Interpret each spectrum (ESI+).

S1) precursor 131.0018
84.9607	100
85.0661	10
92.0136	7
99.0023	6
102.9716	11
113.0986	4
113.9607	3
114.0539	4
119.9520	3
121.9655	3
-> Likely inorganic or metal-containing ion. Retention time: 142 s.

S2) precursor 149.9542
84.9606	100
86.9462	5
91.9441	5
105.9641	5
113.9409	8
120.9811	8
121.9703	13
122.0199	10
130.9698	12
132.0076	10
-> Likely inorganic or metal-containing ion. Retention time: 161 s.

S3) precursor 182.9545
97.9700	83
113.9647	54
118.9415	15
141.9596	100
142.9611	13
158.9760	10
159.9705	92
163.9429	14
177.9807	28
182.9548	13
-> Likely inorganic or metal-containing ion. Retention time: 163 s.

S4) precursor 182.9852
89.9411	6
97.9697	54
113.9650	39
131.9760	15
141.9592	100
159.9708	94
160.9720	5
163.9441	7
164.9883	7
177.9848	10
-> Likely inorganic or metal-containing ion. Retention time: 164 s.

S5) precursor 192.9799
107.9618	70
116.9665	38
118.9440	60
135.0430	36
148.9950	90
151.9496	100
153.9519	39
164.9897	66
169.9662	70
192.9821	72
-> Likely inorganic or metal-containing ion. Retention time: 168 s.

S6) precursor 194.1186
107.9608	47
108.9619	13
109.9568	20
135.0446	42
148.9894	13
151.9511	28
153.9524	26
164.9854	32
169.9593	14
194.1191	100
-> Likely inorganic or metal-containing ion. Retention time: 170 s.

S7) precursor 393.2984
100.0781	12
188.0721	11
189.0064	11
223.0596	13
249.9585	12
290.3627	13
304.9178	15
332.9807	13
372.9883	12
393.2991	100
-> Best ion formula, uncertain: C22H42NaO4+. This ion alone may not settle the call. Some main peaks are unassigned, so the spectrum may be mixed. Retention time: 172 s.

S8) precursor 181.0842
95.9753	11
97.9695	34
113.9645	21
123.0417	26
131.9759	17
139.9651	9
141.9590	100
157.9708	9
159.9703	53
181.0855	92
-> Likely inorganic or metal-containing ion. Retention time: 178 s.

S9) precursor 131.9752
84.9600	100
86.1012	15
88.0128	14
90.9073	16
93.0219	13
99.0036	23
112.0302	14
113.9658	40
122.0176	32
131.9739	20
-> Reads as iron adduct ion (FeC2H6NO2+). This scan alone may not settle the call. Retention time: 179 s.

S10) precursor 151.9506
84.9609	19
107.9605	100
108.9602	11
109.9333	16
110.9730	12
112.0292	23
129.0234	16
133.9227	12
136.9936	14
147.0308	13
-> Likely inorganic or metal-containing ion. Retention time: 181 s.

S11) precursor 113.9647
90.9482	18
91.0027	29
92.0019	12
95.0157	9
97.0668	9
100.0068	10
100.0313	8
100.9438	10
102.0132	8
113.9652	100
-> Reads as iron adduct ion (FeC2H4NO+). This scan alone may not settle the call. Retention time: 182 s.

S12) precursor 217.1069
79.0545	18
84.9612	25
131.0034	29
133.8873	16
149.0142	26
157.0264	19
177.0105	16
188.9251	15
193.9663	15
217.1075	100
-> No annotation. Retention time: 182 s.

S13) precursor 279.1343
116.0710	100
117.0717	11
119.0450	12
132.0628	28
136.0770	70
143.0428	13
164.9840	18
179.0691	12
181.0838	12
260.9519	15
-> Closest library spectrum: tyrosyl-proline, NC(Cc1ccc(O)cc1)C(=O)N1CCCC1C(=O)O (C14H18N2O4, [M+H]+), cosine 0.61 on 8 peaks; too weak to name it. Candidate ion formulas, none certain: C14H19N2O4+, score 0.09. Retention time: 185 s.

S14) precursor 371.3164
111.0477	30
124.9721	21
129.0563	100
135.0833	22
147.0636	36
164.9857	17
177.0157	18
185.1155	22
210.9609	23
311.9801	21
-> Best ion formula, uncertain: C22H43O4+. This scan alone may not settle the call. Some main peaks are unassigned, so the spectrum may be mixed. Retention time: 186 s.

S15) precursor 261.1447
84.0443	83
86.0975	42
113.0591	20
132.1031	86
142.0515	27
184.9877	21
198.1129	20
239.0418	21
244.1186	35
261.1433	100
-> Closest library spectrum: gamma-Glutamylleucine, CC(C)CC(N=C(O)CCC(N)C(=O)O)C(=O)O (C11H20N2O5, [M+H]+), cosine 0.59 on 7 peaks; too weak to name it. Candidate ion formulas, none certain: C11H21N2O5+, score 0.96. Top candidate: [M+H]+ of C11H20N2O5. Assuming C11H21N2O5+: peaks explained: 244.1186 C11H18NO5+, 198.1129 C10H16NO3+, 142.0515 C6H8NO3+, 132.1031 C6H14NO2+, 86.0975 C5H12N+, 84.0443 C4H6NO+. Mass differences fit NH3 to 244.1186, C5H7NO3 to 132.1031. Retention time: 190 s.

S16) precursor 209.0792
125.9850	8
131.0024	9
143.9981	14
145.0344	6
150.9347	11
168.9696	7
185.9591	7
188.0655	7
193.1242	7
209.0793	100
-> Unassigned. Retention time: 193 s.

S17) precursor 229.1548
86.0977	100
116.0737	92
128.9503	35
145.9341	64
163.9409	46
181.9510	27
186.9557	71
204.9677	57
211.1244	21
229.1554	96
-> The ion is C11H21N2O3+. This scan alone may not settle the call. Some main peaks are unassigned, so the spectrum may be mixed. Retention time: 194 s.

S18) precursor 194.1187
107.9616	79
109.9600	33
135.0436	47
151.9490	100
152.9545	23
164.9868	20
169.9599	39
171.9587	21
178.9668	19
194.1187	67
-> Likely inorganic or metal-containing ion. Retention time: 197 s.

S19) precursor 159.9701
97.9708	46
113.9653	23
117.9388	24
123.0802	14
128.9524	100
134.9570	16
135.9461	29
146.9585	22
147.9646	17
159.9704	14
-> Best ion formula, uncertain: C4H2NO4S+. The call may need more than this one scan. Some main peaks are unassigned, so the spectrum may be mixed. Retention time: 205 s.

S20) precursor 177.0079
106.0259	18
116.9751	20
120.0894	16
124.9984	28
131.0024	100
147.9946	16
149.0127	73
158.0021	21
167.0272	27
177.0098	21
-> Likely metal adduct ion. This scan alone may not settle the call. Retention time: 212 s.

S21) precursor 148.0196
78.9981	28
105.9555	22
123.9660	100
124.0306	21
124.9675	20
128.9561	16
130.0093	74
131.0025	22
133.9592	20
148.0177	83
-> Mass differences fit H2O to 130.0093. Retention time: 214 s.

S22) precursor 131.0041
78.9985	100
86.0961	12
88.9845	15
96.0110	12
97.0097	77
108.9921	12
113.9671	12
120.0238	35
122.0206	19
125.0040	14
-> Unknown. Retention time: 214 s.

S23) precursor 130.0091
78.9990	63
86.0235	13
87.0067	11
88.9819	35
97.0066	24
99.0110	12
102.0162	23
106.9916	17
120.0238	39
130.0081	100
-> Not annotated. Retention time: 216 s.

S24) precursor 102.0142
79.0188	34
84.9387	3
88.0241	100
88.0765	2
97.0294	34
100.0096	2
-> No confident match or formula. Retention time: 217 s.

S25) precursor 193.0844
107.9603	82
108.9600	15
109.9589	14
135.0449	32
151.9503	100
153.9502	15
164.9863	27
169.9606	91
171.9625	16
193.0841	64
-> Likely inorganic or metal-containing ion. Retention time: 221 s.

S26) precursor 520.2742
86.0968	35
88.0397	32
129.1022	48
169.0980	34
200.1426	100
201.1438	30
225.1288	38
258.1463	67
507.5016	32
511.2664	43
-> Not annotated. Retention time: 222 s.

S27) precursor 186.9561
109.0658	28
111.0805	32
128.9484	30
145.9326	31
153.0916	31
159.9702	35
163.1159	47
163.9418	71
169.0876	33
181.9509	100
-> Likely inorganic or metal-containing ion. This scan alone may not settle the call. Retention time: 226 s.

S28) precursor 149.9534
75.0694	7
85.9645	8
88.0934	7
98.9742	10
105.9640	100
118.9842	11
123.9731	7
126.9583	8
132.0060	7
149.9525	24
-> Likely inorganic or metal-containing ion. Retention time: 229 s.

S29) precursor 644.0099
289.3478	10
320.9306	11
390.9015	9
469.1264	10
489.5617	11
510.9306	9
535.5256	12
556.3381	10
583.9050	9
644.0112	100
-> Likely inorganic or metal-containing ion. Retention time: 234 s.

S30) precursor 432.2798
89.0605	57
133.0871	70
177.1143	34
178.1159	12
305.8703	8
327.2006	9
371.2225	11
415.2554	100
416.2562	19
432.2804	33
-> Tentatively Nonaethylene glycol, OCCOCCOCCOCCOCCOCCOCCOCCOCCO (C18H38O10, [M+NH4]+). This ion alone may not settle the call. Retention time: 235 s.
Annotated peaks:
  89.0605 = C4H9O2+
  133.0871 = C6H13O3+
  415.2554 = C18H39O10+ loss of NH3
  432.2804 = C18H42NO10+ precursor

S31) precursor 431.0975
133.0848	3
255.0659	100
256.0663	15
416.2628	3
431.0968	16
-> The ion is C21H19O10+. This scan alone may not settle the call. Retention time: 237 s.
Annotated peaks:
  255.0659 = C15H11O4+
  431.0968 = C21H19O10+ precursor

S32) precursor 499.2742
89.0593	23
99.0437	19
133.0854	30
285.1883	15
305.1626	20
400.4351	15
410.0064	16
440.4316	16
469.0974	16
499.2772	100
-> Best ion formula, uncertain: C22H43O12+. This scan alone may not settle the call. Some main peaks are unassigned, so the spectrum may be mixed. Retention time: 241 s.

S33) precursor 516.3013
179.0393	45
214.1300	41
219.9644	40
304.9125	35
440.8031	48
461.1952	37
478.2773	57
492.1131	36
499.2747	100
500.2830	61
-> Best ion formula, uncertain: C26H46NO7S+. This scan alone may not settle the call. Some main peaks are unassigned, so the spectrum may be mixed. Retention time: 242 s.

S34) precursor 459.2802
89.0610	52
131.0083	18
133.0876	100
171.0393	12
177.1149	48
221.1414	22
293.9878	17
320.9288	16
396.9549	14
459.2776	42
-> [M+H]+ of C20H42O11, probably decaethylene glycol, OCCOCCOCCOCCOCCOCCOCCOCCOCCOCCO. Retention time: 244 s.

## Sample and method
Species: Mus musculus
Mass spectrometer: maXis 4G
Preparation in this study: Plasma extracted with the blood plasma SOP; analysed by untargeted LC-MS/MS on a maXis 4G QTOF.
This injection: group: germ-free mouse
Project: Nobel twin study blood plasma
MassIVE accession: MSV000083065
